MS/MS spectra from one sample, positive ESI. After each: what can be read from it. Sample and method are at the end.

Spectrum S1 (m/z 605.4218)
[605.4232,100] [precursor] [305.2468,2] [177.1122,2] [165.0909,2] [C10H13O2+] [133.0860,8] [121.0649,2] [C8H9O+] [103.0393,4] [C4H7O3+] [89.0602,13] [C4H9O2+] [87.0445,4] [C4H7O2+] [85.1017,2] [C6H13+]
Interpretation: Ion C30H62NaO10+, likely [M+Na]+ of C30H62O10; structure open. Likely class: Organooxygen compounds. Another ion of the same compound would help confirm this. RT 5.5 min.

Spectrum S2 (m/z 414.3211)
[397.2946,8] [C23H41O5+ loss of NH3] [272.1571,19] [271.1537,100] [C14H23O5+ loss of C9H21N] [209.1171,12] [C12H17O3+] [177.1121,9] [165.0910,43] [C10H13O2+] [133.0860,36] [121.0650,64] [C8H9O+] [89.0602,67] [85.1017,23] [C6H13+]
Interpretation: Ion C23H44NO5+, likely [M+NH4]+ of C23H40O5; structure open. RT 5.5 min.
Possible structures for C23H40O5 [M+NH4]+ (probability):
- CCCCCCC(C)(C)c1ccc(OCCOCCOCCOCCO)cc1, p=0.30
- other, p=0.70

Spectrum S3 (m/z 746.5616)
[746.5630,5] [precursor] [221.1382,5] [C10H21O5+] [177.1121,23] [133.0860,67] [131.0704,5] [C6H11O3+] [117.0912,11] [C6H13O2+] [103.0393,15] [C4H7O3+] [89.0602,100] [C4H9O2+] [87.0446,15] [C4H7O2+] [85.1017,24] [C6H13+]
Interpretation: Tentatively CCCCCCCCCCCCCOCCOCCOCCOCCOCCOCCOCCOCCOCCOCCOCCOCCO or a related isomer (C37H76O13, [M+NH4]+). RT 5.5 min.
Possible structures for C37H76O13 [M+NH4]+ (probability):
- CCCCCCCCCCCCCOCCOCCOCCOCCOCCOCCOCCOCCOCCOCCOCCOCCO, p=0.37
- CC(C)CCCCCCCCCCOCCOCCOCCOCCOCCOCCOCCOCCOCCOCCOCCOCCO, p=0.04
- other, p=0.59

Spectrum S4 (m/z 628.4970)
[259.2267,8] [C15H31O3+] [215.2004,41] [C13H27O2+] [177.1121,25] [133.0860,47] [131.1067,31] [C7H15O2+] [117.0913,14] [C6H13O2+] [90.0635,7] [89.0602,100] [C4H9O2+] [87.0446,15] [C4H7O2+] [85.1017,11] [C6H13+]
Interpretation: Ion C32H70NO10+, likely [M+NH4]+ of C32H66O10; structure open. This scan alone may not settle the call. RT 5.5 min.

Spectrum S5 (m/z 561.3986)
[561.3970,100] [precursor] [305.2470,4] [261.2209,3] [C18H29O+] [177.1121,4] [165.0910,5] [C10H13O2+] [133.0859,16] [121.0649,6] [C8H9O+] [89.0602,23] [C4H9O2+] [87.0446,4] [C4H7O2+] [85.1017,5] [C6H13+]
Interpretation: Likely Octaethylene glycol monododecyl ether, CCCCCCCCCCCCOCCOCCOCCOCCOCCOCCOCCOCCO or a close isomer (C28H58O9, [M+Na]+). Likely class: Organooxygen compounds. Another ion of the same compound would help confirm this. RT 5.5 min.

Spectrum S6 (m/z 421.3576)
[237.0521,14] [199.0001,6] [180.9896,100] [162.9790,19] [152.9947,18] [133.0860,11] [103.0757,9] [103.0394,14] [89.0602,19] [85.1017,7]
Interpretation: Low-mass fragments fit 103.0757 C5H11O2+, 103.0394 C4H7O3+, 89.0602 C4H9O2+, 85.1017 C6H13+. Often a marker: 89.0602 (polyethylene glycol unit); isomers are possible. No formula scored well. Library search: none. RT 5.5 min.

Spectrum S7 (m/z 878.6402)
[679.4102,4] [177.1120,19] [175.0965,4] [134.0893,4] [133.0860,65] [131.0704,6] [C6H11O3+] [117.0912,4] [90.0635,4] [89.0602,100] [C4H9O2+] [87.0446,19] [C4H7O2+]
Interpretation: Tentative composition C43H92NO16+. RT 5.5 min.
Possible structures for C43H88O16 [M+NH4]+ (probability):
- CCCCCCCCCCCCCOCCOCCOCCOCCOCCOCCOCCOCCOCCOCCOCCOCCOCCOCCOCCO, p=0.34
- other, p=0.66

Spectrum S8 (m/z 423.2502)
[407.3364,5] [239.1485,7] [237.0520,13] [C8H14O6P+ loss of C12H26O] [199.0001,5] [C4H8O7P+] [181.9928,6] [180.9895,100] [C4H6O6P+] [162.9789,21] [C4H4O5P+] [152.9946,21] [C3H6O5P+] [133.0859,13] [89.0602,24] [C4H9O2+]
Interpretation: Tentatively dibutyl 2-dibutoxyphosphorylbutanedioate, CCCCOC(=O)CC(C(=O)OCCCC)P(=O)(OCCCC)OCCCC (C20H39O7P, [M+H]+). RT 5.5 min.
Possible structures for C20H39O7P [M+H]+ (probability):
- dibutyl 2-dibutoxyphosphorylbutanedioate, CCCCOC(=O)CC(C(=O)OCCCC)P(=O)(OCCCC)OCCCC, p=0.54
- other, p=0.46

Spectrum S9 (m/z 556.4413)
[539.4157,6] [C28H59O9+ loss of NH3] [371.2273,8] [C16H35O9+ loss of C12H27N] [227.1276,7] [C12H19O4+] [177.1121,18] [133.0860,57] [117.0913,7] [C6H13O2+] [97.1016,6] [C7H13+] [89.0602,100] [C4H9O2+] [87.0446,7] [C4H7O2+] [85.1017,15] [C6H13+]
Interpretation: Tentatively Octaethylene glycol monododecyl ether, CCCCCCCCCCCCOCCOCCOCCOCCOCCOCCOCCOCCO or a related isomer (C28H58O9, [M+NH4]+). Likely class: Organooxygen compounds. RT 5.6 min.
Possible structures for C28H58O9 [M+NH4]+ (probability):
- Octaethylene glycol monododecyl ether, CCCCCCCCCCCCOCCOCCOCCOCCOCCOCCOCCOCCO, p=0.57
- other, p=0.43

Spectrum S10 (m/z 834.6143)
[635.3845,5] [C28H59O15+ loss of C13H29N] [221.1382,4] [C10H21O5+] [177.1121,22] [175.0965,4] [134.0893,5] [133.0860,69] [131.0704,5] [C6H11O3+] [90.0635,5] [89.0602,100] [C4H9O2+] [87.0446,16] [C4H7O2+]
Interpretation: Tentatively CCCCCCCCCCCCCOCCOCCOCCOCCOCCOCCOCCOCCOCCOCCOCCOCCOCCOCCO or a related isomer (C41H84O15, [M+NH4]+). Likely class: Organooxygen compounds. RT 5.6 min.
Possible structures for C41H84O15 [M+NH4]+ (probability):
- CCCCCCCCCCCCCOCCOCCOCCOCCOCCOCCOCCOCCOCCOCCOCCOCCOCCOCCO, p=0.37
- CC(C)CCCCCCCCCCOCCOCCOCCOCCOCCOCCOCCOCCOCCOCCOCCOCCOCCOCCO, p=0.05
- other, p=0.58

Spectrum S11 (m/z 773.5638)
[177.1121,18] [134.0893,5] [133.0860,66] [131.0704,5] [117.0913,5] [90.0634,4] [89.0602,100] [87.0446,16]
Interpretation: Low-mass fragments fit 89.0602 C4H9O2+, 87.0446 C4H7O2+. Often a marker: 89.0602 (polyethylene glycol unit); isomers are possible. No formula scored well. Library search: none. RT 5.6 min.

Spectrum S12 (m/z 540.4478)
[341.1803,14] [273.2422,48] [C16H33O3+] [227.1276,22] [C12H19O4+] [215.2004,40] [C13H27O2+] [133.0860,41] [131.1067,49] [C7H15O2+] [117.0912,14] [C6H13O2+] [103.0394,51] [C4H7O3+] [89.0602,100] [87.0446,24] [C4H7O2+]
Interpretation: Tentatively CCCCCCCCCCCCCCOCCOCCOCCOCCOCCOCCOCCO or a related isomer (C28H58O8, [M+NH4]+). Likely class: Organooxygen compounds. This scan alone may not settle the call. RT 5.6 min.
Possible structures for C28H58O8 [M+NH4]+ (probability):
- CCCCCCCCCCCCCCOCCOCCOCCOCCOCCOCCOCCO, p=0.13
- CCCCCCCCCCCCOCC(C)OCC(C)OCCOCCOCCOCCOCCO, p=0.05
- other, p=0.82

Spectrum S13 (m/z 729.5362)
[221.1384,4] [177.1121,17] [134.0893,5] [133.0860,65] [131.0704,4] [C6H11O3+] [117.0913,5] [C6H13O2+] [90.0635,4] [89.0602,100] [C4H9O2+] [87.0446,12] [C4H7O2+] [85.1018,3]
Interpretation: Tentative composition C37H77O13+. Likely class: Organooxygen compounds. RT 5.6 min.

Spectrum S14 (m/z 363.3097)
[363.3107,5] [precursor] [195.1227,19] [C8H19O5+ loss of C12H24] [177.1120,6] [151.0966,5] [C6H15O4+] [133.0860,37] [107.0706,6] [C4H11O3+] [97.1016,3] [90.0635,5] [89.0603,100] [85.1018,17] [C6H13+]
Interpretation: Tentatively 3,6,9,12-Tetraoxatetracosan-1-ol, CCCCCCCCCCCCOCCOCCOCCOCCO or a related isomer (C20H42O5, [M+H]+). Likely class: Organooxygen compounds. RT 5.6 min.
Possible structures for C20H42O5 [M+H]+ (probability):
- 3,6,9,12-Tetraoxatetracosan-1-ol, CCCCCCCCCCCCOCCOCCOCCOCCO, p=0.30
- 2-[2-[2-[2-(3-methylundecoxy)ethoxy]ethoxy]ethoxy]ethanol, CCCCCCCCC(C)CCOCCOCCOCCOCCO, p=0.03
- other, p=0.67

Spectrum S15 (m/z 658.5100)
[460.2831,4] [459.2795,15] [C20H43O11+ loss of C13H29N] [221.1383,4] [C10H21O5+] [177.1121,22] [134.0892,5] [133.0860,70] [131.0703,3] [90.0634,5] [89.0602,100] [C4H9O2+] [87.0446,8] [C4H7O2+]
Interpretation: Ion C33H72NO11+, likely [M+NH4]+ of C33H68O11; structure open. Likely class: Organooxygen compounds. RT 5.6 min.
Possible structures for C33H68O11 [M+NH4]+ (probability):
- C13-Alcohol-10-ethoxylate, CCCCCCCCCCCCCOCCOCCOCCOCCOCCOCCOCCOCCOCCOCCO, p=0.23
- CCCCCCCCCCCC(C)OCCOCCOCCOCCOCCOCCOCCOCCOCCOCCO, p=0.20
- CC(C)CCCCCCCCCCOCCOCCOCCOCCOCCOCCOCCOCCOCCOCCO, p=0.05
- other, p=0.52

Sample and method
Source given for the study: environmental samples
Acquired on: Q Exactive
Study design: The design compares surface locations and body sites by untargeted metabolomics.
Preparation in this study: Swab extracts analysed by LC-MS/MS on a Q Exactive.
Material: car surface swab
Project: MS Human habitat Group 3
Repository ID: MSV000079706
